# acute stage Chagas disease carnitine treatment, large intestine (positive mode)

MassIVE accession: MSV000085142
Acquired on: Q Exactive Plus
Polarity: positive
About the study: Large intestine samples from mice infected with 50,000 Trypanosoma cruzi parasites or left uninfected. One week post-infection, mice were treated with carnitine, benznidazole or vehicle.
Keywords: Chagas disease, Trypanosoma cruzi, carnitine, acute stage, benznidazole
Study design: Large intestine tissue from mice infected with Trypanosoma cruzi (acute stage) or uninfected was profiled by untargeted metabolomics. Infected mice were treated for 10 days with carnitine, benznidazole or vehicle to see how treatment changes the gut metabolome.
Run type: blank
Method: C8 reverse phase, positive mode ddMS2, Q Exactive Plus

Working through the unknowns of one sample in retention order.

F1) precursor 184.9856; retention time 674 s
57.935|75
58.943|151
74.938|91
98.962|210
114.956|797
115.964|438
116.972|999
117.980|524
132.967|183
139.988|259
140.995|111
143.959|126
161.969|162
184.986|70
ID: Reads as inorganic or metal-containing ion. (p = 0.80)

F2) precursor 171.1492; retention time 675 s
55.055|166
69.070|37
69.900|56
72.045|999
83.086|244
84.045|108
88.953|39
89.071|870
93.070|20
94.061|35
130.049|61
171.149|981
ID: [M+H]+ of C9H18N2O; best candidate, uncertain: 3-Cyclohexyl-1,1-dimethylurea, CN(C)C(=O)NC1CCCCC1. (p = 0.55).
Ranked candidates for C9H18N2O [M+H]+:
3-Cyclohexyl-1,1-dimethylurea, CN(C)C(=O)NC1CCCCC1 (55%)
none of these (45%)
Peak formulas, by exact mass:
55.055 C4H7+
72.045 C3H6NO+ (C6H13N lost)
83.086 C6H11+ (C3H8N2O lost)
84.045 C4H6NO+ (C5H13N lost)
89.071 C3H9N2O+ (C6H10 lost)
171.149 precursor

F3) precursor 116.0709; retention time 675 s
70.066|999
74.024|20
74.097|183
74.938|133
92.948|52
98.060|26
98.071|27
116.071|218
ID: [M+H]+ of C5H9NO2; probably Proline, O=C(O)C1CCCN1 or a near isomer. Class: Carboxylic acids and derivatives. (p = 0.81).
Ranked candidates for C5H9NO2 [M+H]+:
Proline, O=C(O)C1CCCN1 (40%)
2-(prop-1-enylamino)acetic acid, CC=CNCC(=O)O (3%)
none of these (57%)
Peak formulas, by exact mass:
70.066 C4H8N+ (CH2O2 lost)
116.071 precursor

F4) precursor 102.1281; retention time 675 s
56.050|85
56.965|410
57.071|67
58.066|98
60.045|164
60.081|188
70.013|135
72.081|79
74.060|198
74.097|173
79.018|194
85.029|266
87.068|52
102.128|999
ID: C6H16N+; most likely C6H15N as [M+H]+. No structure assigned.

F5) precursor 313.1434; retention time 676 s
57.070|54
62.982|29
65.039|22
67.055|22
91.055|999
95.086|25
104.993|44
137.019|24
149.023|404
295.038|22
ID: Tentatively Benzyl butyl phthalate, CCCCOC(=O)c1ccccc1C(=O)OCc1ccccc1 or a related isomer (C19H20O4, [M+H]+). Class: Benzene and substituted derivatives. (p = 0.63).
Ranked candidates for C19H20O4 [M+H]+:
Benzyl butyl phthalate, CCCCOC(=O)c1ccccc1C(=O)OCc1ccccc1 (63%)
none of these (37%)
Peak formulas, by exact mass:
57.070 C4H9+
91.055 C7H7+
149.023 C8H5O3+

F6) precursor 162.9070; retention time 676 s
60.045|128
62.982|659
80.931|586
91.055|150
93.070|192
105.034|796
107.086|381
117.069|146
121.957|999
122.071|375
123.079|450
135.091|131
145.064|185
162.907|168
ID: Unknown.

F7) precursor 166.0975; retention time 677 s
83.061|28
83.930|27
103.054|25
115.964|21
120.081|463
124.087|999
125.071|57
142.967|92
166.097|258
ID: C8H12N3O+; most likely C8H11N3O as [M+H]+. No structure assigned. Class: Organonitrogen compounds. (p = 0.87).
Peak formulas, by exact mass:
124.087 C6H10N3+ (C2H2O lost)
125.071 C6H9N2O+ (C2H3N lost)
166.097 precursor

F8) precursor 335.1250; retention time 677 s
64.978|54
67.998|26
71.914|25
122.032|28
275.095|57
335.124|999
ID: Ion formula C19H20NaO4+; adduct and structure open. Another ion of the same compound would help confirm this.

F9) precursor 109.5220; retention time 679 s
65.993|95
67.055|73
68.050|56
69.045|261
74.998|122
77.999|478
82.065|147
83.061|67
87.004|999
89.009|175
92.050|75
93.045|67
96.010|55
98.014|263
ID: Not annotated.

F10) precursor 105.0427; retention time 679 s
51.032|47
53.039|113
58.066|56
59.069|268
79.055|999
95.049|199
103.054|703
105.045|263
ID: Not annotated.

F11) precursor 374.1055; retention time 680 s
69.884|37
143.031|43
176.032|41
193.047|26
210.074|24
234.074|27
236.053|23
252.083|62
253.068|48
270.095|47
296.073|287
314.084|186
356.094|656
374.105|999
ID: C13H21NNaO10+; most likely C13H21NO10 as [M+Na]+. No structure assigned.

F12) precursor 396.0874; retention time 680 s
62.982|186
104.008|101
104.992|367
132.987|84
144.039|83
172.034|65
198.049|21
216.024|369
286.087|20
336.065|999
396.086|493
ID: Losses from the precursor: C2H4O2 to 336.065, C6H12O6 to 216.024.

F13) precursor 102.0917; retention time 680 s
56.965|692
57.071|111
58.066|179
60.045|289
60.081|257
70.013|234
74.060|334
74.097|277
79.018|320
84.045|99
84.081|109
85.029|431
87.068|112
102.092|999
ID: Losses from the precursor: CO to 74.097, C2H4 to 74.060, C2H2O to 60.081, C3H6 to 60.045. Fragments with one fitting formula: 84.081 C5H10N+, 74.097 C4H12N+, 74.060 C3H8NO+. Often a marker: 84.081 (lysine or pipecolate immonium); isomers are possible.

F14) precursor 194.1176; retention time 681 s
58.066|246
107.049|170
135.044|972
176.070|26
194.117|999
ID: [M]+ of C11H16NO2; best candidate, uncertain: (4-carboxyphenyl)methyl-trimethylazanium, C[N+](C)(C)Cc1ccc(C(=O)O)cc1. (p = 0.58).
Ranked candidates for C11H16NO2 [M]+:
(4-carboxyphenyl)methyl-trimethylazanium, C[N+](C)(C)Cc1ccc(C(=O)O)cc1 (58%)
(3-carboxyphenyl)methyl-trimethylazanium, C[N+](C)(C)Cc1cccc(C(=O)O)c1 (6%)
none of these (36%)
Peak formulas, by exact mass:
58.066 C3H8N+
107.049 C7H7O+ (C4H9NO lost)
135.044 C8H7O2+ (C3H9N lost)
194.117 precursor

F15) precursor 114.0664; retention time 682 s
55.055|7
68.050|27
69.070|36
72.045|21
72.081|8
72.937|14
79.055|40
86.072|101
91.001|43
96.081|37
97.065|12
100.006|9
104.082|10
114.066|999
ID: C4H8N3O+; most likely C4H7N3O as [M+H]+. No structure assigned.

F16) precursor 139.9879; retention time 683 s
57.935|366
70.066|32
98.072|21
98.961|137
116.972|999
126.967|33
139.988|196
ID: Reads as inorganic or metal-containing ion. (p = 0.80)

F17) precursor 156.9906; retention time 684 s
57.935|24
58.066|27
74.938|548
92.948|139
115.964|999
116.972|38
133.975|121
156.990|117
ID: Reads as inorganic or metal-containing ion. (p = 0.80)

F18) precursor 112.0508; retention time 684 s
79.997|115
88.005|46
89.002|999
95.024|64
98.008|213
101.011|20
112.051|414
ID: Ion formula probably C4H6N3O+. Much of the strong signal is not assigned to this ion.

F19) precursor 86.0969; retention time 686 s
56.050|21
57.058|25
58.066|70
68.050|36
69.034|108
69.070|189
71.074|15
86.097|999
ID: Losses from the precursor: NH3 to 69.070, C2H4 to 58.066.

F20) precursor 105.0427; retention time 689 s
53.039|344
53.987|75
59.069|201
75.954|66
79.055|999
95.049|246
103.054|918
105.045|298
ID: Not annotated.

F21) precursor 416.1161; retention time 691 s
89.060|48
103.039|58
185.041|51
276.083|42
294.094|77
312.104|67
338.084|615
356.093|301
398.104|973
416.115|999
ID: C15H23NNaO11+; most likely C15H23NO11 as [M+Na]+. No structure assigned.

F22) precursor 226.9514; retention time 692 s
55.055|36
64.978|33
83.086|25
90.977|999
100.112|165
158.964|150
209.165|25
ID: Likely salt cluster ion: C3H3O6Na4+. (p = 0.97)

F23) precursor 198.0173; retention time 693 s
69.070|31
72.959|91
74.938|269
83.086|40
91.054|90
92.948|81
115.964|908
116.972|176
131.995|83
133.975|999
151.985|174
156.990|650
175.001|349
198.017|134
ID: Reads as inorganic or metal-containing ion. (p = 0.80)

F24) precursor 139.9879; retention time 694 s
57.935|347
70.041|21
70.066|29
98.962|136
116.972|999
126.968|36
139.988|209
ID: Reads as inorganic or metal-containing ion. (p = 0.80)

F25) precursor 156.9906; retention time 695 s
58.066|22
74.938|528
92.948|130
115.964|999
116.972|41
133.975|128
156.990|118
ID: Reads as inorganic or metal-containing ion. (p = 0.80)

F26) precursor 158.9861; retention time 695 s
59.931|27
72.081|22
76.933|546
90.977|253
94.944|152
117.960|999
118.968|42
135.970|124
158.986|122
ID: Reads as inorganic or metal-containing ion. (p = 0.80)

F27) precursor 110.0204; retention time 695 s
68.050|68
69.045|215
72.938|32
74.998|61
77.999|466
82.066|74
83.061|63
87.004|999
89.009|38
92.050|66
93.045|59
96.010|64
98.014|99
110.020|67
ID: Unassigned.

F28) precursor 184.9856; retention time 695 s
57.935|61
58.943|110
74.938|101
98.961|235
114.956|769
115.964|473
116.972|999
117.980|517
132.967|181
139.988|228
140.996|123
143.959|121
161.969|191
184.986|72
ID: Reads as inorganic or metal-containing ion. (p = 0.80)

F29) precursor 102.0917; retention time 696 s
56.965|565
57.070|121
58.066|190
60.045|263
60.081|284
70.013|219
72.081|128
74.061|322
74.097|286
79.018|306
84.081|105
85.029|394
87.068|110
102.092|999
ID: Ion formula probably C5H12NO+. (p = 0.87).
Peak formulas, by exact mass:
57.070 C4H9+ (CH3NO lost)
58.066 C3H8N+ (C2H4O lost)
60.045 C2H6NO+ (C3H6 lost)
60.081 C3H10N+ (C2H2O lost)
72.081 C4H10N+ (CH2O lost)
74.061 C3H8NO+ (C2H4 lost)
74.097 C4H12N+ (CO lost)
84.081 C5H10N+ (H2O lost)
102.092 precursor
